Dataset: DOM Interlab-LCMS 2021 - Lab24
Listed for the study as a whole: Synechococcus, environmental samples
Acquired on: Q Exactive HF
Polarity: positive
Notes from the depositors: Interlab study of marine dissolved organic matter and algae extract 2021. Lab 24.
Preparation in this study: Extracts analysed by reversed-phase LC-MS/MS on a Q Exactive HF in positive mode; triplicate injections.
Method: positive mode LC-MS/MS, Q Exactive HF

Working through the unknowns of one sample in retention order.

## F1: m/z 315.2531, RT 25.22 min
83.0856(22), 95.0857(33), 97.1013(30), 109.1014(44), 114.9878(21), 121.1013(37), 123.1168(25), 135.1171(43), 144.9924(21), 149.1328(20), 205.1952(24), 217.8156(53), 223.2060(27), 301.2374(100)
Likely formula C18H34O4 ([M+H]+, ion C18H35O4+). Estimated probability 0.89.
Annotated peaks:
83.0856 C6H11+
95.0857 C7H11+
97.1013 C7H13+
109.1014 C8H13+
121.1013 C9H13+
123.1168 C9H15+
135.1171 C10H15+
149.1328 C11H17+
205.1952 C15H25+
223.2060 C15H27O+ (loss of C3H8O3)
301.2374 C17H33O4+ (loss of CH2)

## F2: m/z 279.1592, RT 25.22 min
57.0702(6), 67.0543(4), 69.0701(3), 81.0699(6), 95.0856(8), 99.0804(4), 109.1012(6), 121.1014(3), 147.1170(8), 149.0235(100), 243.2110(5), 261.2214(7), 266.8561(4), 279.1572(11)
Likely formula C16H22O4 ([M+H]+, ion C16H23O4+). Likely class: Benzene and substituted derivatives. Estimated probability 0.96.
Annotated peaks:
57.0702 C4H9+
81.0699 C6H9+
95.0856 C7H11+
99.0804 C6H11O+
109.1012 C8H13+
147.1170 C11H15+
149.0235 C8H5O3+
279.1572 precursor
Ranked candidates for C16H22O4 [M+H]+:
Dibutyl phthalate, CCCCOC(=O)c1ccccc1C(=O)OCCCC (0.30)
Diisobutyl phthalate, CC(C)COC(=O)c1ccccc1C(=O)OCC(C)C (0.08)
none of these (0.62)

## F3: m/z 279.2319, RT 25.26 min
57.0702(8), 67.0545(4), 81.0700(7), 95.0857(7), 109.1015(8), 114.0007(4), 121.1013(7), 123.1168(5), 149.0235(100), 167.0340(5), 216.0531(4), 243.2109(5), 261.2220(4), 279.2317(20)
The ion is C18H31O2+. Some main peaks are unassigned, so the spectrum may be mixed.

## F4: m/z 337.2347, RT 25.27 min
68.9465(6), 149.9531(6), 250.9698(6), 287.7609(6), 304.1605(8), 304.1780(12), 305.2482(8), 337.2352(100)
The ion is C18H34NaO4+. Another ion of the same compound would help confirm this.

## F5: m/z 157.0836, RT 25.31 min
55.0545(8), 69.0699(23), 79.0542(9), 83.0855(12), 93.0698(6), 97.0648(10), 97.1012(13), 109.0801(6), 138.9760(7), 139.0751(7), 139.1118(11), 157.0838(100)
Tentative composition C6H14NaO3+. This scan alone may not settle the call. Estimated probability 0.87.
Annotated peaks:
55.0545 C4H7+
69.0699 C5H9+ (loss of CH5NaO3)
79.0542 C6H7+ (loss of H7NaO3)
83.0855 C6H11+ (loss of H3NaO3)
97.0648 C6H9O+ (loss of H5NaO2)
157.0838 precursor

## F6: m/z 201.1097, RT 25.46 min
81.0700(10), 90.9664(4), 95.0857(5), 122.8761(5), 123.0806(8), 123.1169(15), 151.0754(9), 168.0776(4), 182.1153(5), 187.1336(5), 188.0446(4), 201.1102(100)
Tentative composition C8H18NaO4+. The call may need more than this one scan.

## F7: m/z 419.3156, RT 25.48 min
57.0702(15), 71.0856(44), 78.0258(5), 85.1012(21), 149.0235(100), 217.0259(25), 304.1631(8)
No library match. Formula candidates: C26H43O4+ 0.81. If right, neutral C26H42O4, [M+H]+. If C26H43O4+: assigned ions: 149.0235 C8H5O3+, 85.1012 C6H13+, 71.0856 C5H11+, 57.0702 C4H9+.

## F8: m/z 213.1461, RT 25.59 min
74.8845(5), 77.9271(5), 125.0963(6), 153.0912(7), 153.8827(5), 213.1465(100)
The ion is C10H22NaO3+. Another ion of the same compound would help confirm this.

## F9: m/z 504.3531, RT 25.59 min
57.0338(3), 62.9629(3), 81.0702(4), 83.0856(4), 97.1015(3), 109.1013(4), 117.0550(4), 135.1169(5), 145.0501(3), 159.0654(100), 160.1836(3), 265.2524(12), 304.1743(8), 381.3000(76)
Likely formula C26H46O8 ([M+NH4]+, ion C26H50NO8+). Estimated probability 0.90.
Annotated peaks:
81.0702 C6H9+
83.0856 C6H11+
135.1169 C10H15+
159.0654 C7H11O4+
265.2524 C18H33O+
381.3000 C23H41O4+

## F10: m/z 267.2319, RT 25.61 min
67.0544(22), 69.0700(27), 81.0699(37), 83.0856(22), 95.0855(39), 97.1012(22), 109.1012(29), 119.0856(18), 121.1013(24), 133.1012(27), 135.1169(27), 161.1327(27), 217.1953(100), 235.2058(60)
A weak lead: FA 16:1;O methyl ester, C17H32O3, [M+H-H2O]+. Estimated probability 0.55.
Annotated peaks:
67.0544 C5H7+
69.0700 C5H9+
81.0699 C6H9+
83.0856 C6H11+
95.0855 C7H11+
97.1012 C7H13+
109.1012 C8H13+
119.0856 C9H11+
121.1013 C9H13+
133.1012 C10H13+
135.1169 C10H15+
217.1953 C16H25+ (loss of CH6O2)
235.2058 C16H27O+ (loss of CH4O)

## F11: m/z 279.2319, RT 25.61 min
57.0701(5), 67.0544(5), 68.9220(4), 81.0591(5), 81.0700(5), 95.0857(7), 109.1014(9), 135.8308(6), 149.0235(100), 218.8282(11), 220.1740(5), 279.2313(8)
Tentative composition C18H31O2+. This scan alone may not settle the call. Some main peaks are unassigned, so the spectrum may be mixed.

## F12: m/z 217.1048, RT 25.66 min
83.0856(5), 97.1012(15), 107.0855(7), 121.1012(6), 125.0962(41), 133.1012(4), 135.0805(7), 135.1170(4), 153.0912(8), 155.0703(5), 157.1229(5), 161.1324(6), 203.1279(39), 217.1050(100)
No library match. No formula scored well. Low-mass fragments fit 133.1012 C10H13+, 107.0855 C8H11+.

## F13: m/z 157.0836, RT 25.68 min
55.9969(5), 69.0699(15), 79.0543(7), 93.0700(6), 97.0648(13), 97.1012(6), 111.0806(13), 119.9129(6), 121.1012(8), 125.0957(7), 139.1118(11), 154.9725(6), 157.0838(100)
Tentative composition C6H14NaO3+. The call may need more than this one scan.

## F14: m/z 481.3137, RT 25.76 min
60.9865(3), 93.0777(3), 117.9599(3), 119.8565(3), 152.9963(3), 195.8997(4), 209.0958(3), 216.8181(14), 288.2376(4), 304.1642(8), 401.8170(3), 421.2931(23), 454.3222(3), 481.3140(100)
The ion is C25H46NaO7+. Another ion of the same compound would help confirm this.

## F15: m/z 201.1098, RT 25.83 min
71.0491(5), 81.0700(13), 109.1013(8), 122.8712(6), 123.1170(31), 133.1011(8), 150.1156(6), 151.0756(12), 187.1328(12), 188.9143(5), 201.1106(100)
Tentative composition C8H18NaO4+. The call may need more than this one scan.

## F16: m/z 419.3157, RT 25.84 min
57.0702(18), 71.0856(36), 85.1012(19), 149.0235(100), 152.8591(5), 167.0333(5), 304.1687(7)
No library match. Formula candidates: C26H43O4+ 0.84. If right, neutral C26H42O4, [M+H]+. If C26H43O4+: fragment formulas: 167.0333 C8H7O4+, 149.0235 C8H5O3+, 85.1012 C6H13+, 71.0856 C5H11+, 57.0702 C4H9+.

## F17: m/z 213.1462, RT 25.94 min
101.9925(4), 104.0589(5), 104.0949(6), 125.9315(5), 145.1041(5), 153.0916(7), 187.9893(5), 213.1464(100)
The ion is C10H22NaO3+. Another ion of the same compound would help confirm this.

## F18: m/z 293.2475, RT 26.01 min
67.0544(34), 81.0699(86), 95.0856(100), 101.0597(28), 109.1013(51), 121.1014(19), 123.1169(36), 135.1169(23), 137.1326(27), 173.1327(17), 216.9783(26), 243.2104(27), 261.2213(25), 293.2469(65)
A weak lead: FA 18:3 methyl ester, C19H32O2, [M+H]+. Estimated probability 0.52.
Annotated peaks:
67.0544 C5H7+
81.0699 C6H9+
95.0856 C7H11+
101.0597 C5H9O2+
109.1013 C8H13+
121.1014 C9H13+
123.1169 C9H15+
135.1169 C10H15+
137.1326 C10H17+
243.2104 C18H27+ (loss of CH6O2)
261.2213 C18H29O+ (loss of CH4O)
293.2469 precursor

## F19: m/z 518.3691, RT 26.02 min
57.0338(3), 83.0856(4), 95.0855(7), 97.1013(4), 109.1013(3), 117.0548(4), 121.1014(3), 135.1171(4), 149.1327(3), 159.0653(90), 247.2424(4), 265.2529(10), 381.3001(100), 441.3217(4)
Tentatively 2,3-diacetyloxypropyl 9-acetyloxyoctadecanoate, CCCCCCCCCC(CCCCCCCC(=O)OCC(COC(C)=O)OC(C)=O)OC(C)=O or a related isomer (C27H48O8, [M+NH4]+). Estimated probability 0.52.
Annotated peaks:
83.0856 C6H11+
95.0855 C7H11+
159.0653 C7H11O4+
265.2529 C18H33O+
381.3001 C23H41O4+
Ranked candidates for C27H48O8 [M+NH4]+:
2,3-diacetyloxypropyl 12-acetyloxyoctadecanoate, CCCCCCC(CCCCCCCCCCC(=O)OCC(COC(C)=O)OC(C)=O)OC(C)=O (0.30)
1,3-diacetyloxypropan-2-yl 12-acetyloxyoctadecanoate, CCCCCCC(CCCCCCCCCCC(=O)OC(COC(C)=O)COC(C)=O)OC(C)=O (0.07)
CCCCCCCC(CCCCCCCCCC(=O)OCC(COC(C)=O)OC(C)=O)OC(C)=O (0.06)
2,3-diacetyloxypropyl 9-acetyloxyoctadecanoate, CCCCCCCCCC(CCCCCCCC(=O)OCC(COC(C)=O)OC(C)=O)OC(C)=O (0.04)
1,3-diacetyloxypropan-2-yl 10-acetyloxyoctadecanoate, CCCCCCCCC(CCCCCCCCC(=O)OC(COC(C)=O)COC(C)=O)OC(C)=O (0.03)
none of these (0.50)

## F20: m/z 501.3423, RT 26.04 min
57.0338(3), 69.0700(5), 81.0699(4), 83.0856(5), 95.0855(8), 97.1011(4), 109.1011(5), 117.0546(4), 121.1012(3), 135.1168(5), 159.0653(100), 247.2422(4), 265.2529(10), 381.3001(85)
Likely formula C27H48O8 ([M+H]+, ion C27H49O8+). Estimated probability 0.98.
Annotated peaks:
69.0700 C5H9+
83.0856 C6H11+
95.0855 C7H11+
109.1011 C8H13+
135.1168 C10H15+
159.0653 C7H11O4+
265.2529 C18H33O+
381.3001 C23H41O4+
Ranked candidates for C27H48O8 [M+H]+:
2,3-diacetyloxypropyl 12-acetyloxyoctadecanoate, CCCCCCC(CCCCCCCCCCC(=O)OCC(COC(C)=O)OC(C)=O)OC(C)=O (0.30)
CCCCCCCC(CCCCCCCCCC(=O)OCC(COC(C)=O)OC(C)=O)OC(C)=O (0.08)
1,3-diacetyloxypropan-2-yl 12-acetyloxyoctadecanoate, CCCCCCC(CCCCCCCCCCC(=O)OC(COC(C)=O)COC(C)=O)OC(C)=O (0.05)
none of these (0.57)

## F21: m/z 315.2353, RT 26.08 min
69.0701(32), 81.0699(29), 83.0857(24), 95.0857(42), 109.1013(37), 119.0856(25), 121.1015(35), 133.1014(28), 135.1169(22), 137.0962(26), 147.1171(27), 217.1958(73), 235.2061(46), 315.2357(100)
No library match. Formula candidates: C18H35O2S+ 0.89. If C18H35O2S+: main product ions: 235.2061 C16H27O+, 217.1958 C16H25+, 147.1171 C11H15+, 137.0962 C9H13O+, 135.1169 C10H15+, 133.1014 C10H13+, 121.1015 C9H13+, 119.0856 C9H11+, 109.1013 C8H13+, 95.0857 C7H11+, 83.0857 C6H11+, 81.0699 C6H9+, 69.0701 C5H9+.

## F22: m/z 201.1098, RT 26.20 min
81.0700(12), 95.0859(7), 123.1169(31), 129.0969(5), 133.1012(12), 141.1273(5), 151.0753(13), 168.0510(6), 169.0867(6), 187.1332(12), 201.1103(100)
Tentative composition C8H18NaO4+. The call may need more than this one scan.

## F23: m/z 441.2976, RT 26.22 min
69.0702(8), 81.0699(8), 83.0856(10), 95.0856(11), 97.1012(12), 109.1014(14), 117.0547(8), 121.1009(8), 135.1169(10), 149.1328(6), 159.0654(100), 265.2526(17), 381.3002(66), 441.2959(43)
Tentatively Diisononyl phthalate, CC(C)CCCCCCOC(=O)c1ccccc1C(=O)OCCCCCCC(C)C or a related isomer (C26H42O4, [M+Na]+). Likely class: Benzene and substituted derivatives. Another ion of the same compound would help confirm this. Estimated probability 0.53.
Annotated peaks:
69.0702 C5H9+
81.0699 C6H9+
83.0856 C6H11+
95.0856 C7H11+
97.1012 C7H13+
109.1014 C8H13+
117.0547 C5H9O3+
121.1009 C9H13+
135.1169 C10H15+
149.1328 C11H17+
159.0654 C7H11O4+
265.2526 C18H33O+
381.3002 C23H41O4+ (loss of C3HNa)
441.2959 precursor

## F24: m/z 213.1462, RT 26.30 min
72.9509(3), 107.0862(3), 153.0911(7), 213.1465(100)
The ion is C10H22NaO3+. Another ion of the same compound would help confirm this.

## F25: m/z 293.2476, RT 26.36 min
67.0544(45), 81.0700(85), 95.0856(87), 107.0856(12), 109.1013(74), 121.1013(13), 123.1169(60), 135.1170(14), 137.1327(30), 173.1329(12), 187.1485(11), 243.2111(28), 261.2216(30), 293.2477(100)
A weak lead: FA 18:3 methyl ester, C19H32O2, [M+H]+. Estimated probability 0.53.
Annotated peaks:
67.0544 C5H7+
81.0700 C6H9+
95.0856 C7H11+
107.0856 C8H11+
109.1013 C8H13+
121.1013 C9H13+
123.1169 C9H15+
135.1170 C10H15+
137.1327 C10H17+
243.2111 C18H27+ (loss of CH6O2)
261.2216 C18H29O+ (loss of CH4O)
293.2477 precursor

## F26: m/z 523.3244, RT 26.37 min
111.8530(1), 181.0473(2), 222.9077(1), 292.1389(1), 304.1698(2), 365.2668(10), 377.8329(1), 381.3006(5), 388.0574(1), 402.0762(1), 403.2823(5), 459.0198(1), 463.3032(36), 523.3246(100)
Likely formula C27H48O8 ([M+Na]+, ion C27H48NaO8+). Estimated probability 0.97.
Annotated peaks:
181.0473 C7H10NaO4+
365.2668 C20H38NaO4+
381.3006 C23H41O4+
403.2823 C23H40NaO4+
463.3032 C25H44NaO6+ (loss of C2H4O2)
523.3246 precursor
Ranked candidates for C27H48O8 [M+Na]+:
2,3-diacetyloxypropyl 12-acetyloxyoctadecanoate, CCCCCCC(CCCCCCCCCCC(=O)OCC(COC(C)=O)OC(C)=O)OC(C)=O (0.30)
1,3-diacetyloxypropan-2-yl 12-acetyloxyoctadecanoate, CCCCCCC(CCCCCCCCCCC(=O)OC(COC(C)=O)COC(C)=O)OC(C)=O (0.13)
CCCCCCCC(CCCCCCCCCC(=O)OCC(COC(C)=O)OC(C)=O)OC(C)=O (0.10)
2,3-diacetyloxypropyl 10-acetyloxyoctadecanoate, CCCCCCCCC(CCCCCCCCC(=O)OCC(COC(C)=O)OC(C)=O)OC(C)=O (0.05)
2,3-diacetyloxypropyl 3-acetyloxyoctadecanoate, CCCCCCCCCCCCCCCC(CC(=O)OCC(COC(C)=O)OC(C)=O)OC(C)=O (0.04)
none of these (0.38)

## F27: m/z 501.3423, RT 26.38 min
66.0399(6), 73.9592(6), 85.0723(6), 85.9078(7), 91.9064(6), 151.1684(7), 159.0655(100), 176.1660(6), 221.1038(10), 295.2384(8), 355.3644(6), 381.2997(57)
Likely formula C27H48O8 ([M+H]+, ion C27H49O8+). Estimated probability 0.99.
Annotated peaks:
159.0655 C7H11O4+
381.2997 C23H41O4+
Ranked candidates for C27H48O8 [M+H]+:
2,3-diacetyloxypropyl 12-acetyloxyoctadecanoate, CCCCCCC(CCCCCCCCCCC(=O)OCC(COC(C)=O)OC(C)=O)OC(C)=O (0.10)
none of these (0.90)

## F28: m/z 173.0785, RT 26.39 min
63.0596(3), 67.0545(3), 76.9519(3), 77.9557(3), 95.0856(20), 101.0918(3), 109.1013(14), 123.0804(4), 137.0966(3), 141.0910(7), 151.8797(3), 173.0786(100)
Tentative composition C6H14NaO4+. The call may need more than this one scan.

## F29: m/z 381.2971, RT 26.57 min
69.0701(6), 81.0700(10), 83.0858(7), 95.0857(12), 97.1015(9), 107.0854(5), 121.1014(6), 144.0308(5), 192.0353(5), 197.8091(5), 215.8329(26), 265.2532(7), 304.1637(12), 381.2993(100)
Tentative composition C23H41O4+. Estimated probability 0.62.
Annotated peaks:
69.0701 C5H9+
81.0700 C6H9+
83.0858 C6H11+
95.0857 C7H11+
97.1015 C7H13+
107.0854 C8H11+
121.1014 C9H13+
265.2532 C18H33O+
381.2993 precursor
